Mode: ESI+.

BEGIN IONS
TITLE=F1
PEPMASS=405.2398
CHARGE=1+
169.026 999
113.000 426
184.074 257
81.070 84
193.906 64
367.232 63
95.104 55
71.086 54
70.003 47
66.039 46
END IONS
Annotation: Tentative formulas, best first: C25H34NaO3+ 0.09. By mass alone: 81.070 C6H9+, 71.086 C5H11+. Elutes at 6.6 min.

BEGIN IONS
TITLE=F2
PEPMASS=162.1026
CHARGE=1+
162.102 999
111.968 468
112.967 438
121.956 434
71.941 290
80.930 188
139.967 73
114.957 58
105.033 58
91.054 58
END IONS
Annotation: Likely inorganic or metal-containing ion. Elutes at 7.1 min.

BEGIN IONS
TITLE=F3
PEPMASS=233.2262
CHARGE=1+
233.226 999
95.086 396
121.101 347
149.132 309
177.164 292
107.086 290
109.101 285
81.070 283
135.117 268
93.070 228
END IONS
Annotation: The ion is C17H29+. This scan alone may not settle the call. Elutes at 7.9 min.
Peak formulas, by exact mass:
  81.070 C6H9+ (loss of C11H20)
  93.070 C7H9+ (loss of C10H20)
  95.086 C7H11+ (loss of C10H18)
  107.086 C8H11+ (loss of C9H18)
  109.101 C8H13+ (loss of C9H16)
  121.101 C9H13+ (loss of C8H16)
  135.117 C10H15+ (loss of C7H14)
  149.132 C11H17+ (loss of C6H12)
  177.164 C13H21+ (loss of C4H8)
  233.226 precursor

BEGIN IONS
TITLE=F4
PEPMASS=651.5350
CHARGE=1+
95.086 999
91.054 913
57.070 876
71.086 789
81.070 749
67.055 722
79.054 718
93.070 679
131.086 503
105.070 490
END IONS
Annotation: Ion formula probably C43H71O4+. Elutes at 8.2 min.
Peak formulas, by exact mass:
  57.070 C4H9+
  67.055 C5H7+
  71.086 C5H11+
  79.054 C6H7+
  81.070 C6H9+
  91.054 C7H7+
  93.070 C7H9+
  95.086 C7H11+
  105.070 C8H9+
  131.086 C10H11+

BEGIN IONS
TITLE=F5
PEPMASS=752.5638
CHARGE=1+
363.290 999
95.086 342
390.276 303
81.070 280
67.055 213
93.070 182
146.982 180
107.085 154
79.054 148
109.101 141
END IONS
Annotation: Tentative formulas, best first: C41H79NNaO9+ 0.14. By mass alone: 109.101 C8H13+, 107.085 C8H11+, 95.086 C7H11+, 93.070 C7H9+, 81.070 C6H9+, 79.054 C6H7+, 67.055 C5H7+. Elutes at 9.0 min.

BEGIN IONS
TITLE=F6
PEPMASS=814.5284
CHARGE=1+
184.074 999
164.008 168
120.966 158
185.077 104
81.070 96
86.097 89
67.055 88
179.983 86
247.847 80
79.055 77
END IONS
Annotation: By mass alone: 86.097 C5H12N+, 81.070 C6H9+, 79.055 C6H7+, 67.055 C5H7+. Elutes at 9.3 min.

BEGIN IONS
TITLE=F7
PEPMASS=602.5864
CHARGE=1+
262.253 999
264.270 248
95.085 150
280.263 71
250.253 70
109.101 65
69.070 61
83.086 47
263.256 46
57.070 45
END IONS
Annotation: A weak lead: Cer 40:2;O2, C40H77NO3, [M+H-H2O]+. Elutes at 9.6 min.
Peak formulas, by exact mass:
  57.070 C4H9+
  69.070 C5H9+
  83.086 C6H11+
  95.085 C7H11+
  109.101 C8H13+
  250.253 C17H32N+
  262.253 C18H32N+
  264.270 C18H34N+
  280.263 C18H34NO+

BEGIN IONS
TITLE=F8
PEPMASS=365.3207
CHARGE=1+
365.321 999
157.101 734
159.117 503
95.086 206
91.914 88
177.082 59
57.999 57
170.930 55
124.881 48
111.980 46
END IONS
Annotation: Ion formula probably C27H41+. This ion alone may not settle the call. Elutes at 9.8 min.
Peak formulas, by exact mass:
  95.086 C7H11+
  157.101 C12H13+
  159.117 C12H15+
  365.321 precursor

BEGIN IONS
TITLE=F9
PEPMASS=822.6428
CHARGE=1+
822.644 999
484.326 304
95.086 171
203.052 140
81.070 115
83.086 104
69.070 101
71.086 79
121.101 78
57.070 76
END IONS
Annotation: Ion C46H89NNaO9+, likely [M+Na]+ of C46H89NO9; structure open. This scan alone may not settle the call. Elutes at 11.2 min.
Peak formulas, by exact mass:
  57.070 C4H9+
  69.070 C5H9+
  71.086 C5H11+
  81.070 C6H9+
  83.086 C6H11+
  95.086 C7H11+
  121.101 C9H13+
  203.052 C6H12NaO6+
  822.644 precursor

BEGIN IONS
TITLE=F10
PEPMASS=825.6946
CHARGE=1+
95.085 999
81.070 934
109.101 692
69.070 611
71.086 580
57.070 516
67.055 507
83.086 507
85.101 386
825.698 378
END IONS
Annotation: Ion C51H94NaO6+, likely [M+Na]+ of C51H94O6; structure open. Likely class: Glycerolipids. Elutes at 11.6 min.
Peak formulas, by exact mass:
  57.070 C4H9+
  67.055 C5H7+
  69.070 C5H9+
  71.086 C5H11+
  81.070 C6H9+
  83.086 C6H11+
  85.101 C6H13+
  95.085 C7H11+
  109.101 C8H13+
  825.698 precursor

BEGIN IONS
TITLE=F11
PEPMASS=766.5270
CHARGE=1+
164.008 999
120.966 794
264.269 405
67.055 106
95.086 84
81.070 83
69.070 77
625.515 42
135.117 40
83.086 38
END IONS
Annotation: By mass alone: 95.086 C7H11+, 81.070 C6H9+, 69.070 C5H9+, 67.055 C5H7+. Elutes at 11.7 min.

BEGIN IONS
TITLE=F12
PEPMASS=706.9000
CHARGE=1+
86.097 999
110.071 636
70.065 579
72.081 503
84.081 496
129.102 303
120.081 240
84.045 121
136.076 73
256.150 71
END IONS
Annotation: By mass alone: 136.076 C8H10NO+, 129.102 C6H13N2O+, 120.081 C8H10N+, 110.071 C5H8N3+, 86.097 C5H12N+, 84.081 C5H10N+, 84.045 C4H6NO+, 72.081 C4H10N+, 70.065 C4H8N+. Elutes at 12.0 min.

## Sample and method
Organism or sample type: Mus musculus
MS platform: Q Exactive
Preparation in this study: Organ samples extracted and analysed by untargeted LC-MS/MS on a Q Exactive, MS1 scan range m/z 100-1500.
Sample: sex: female; material: brain
Title: ABX 3D Mouse Plates 22-28
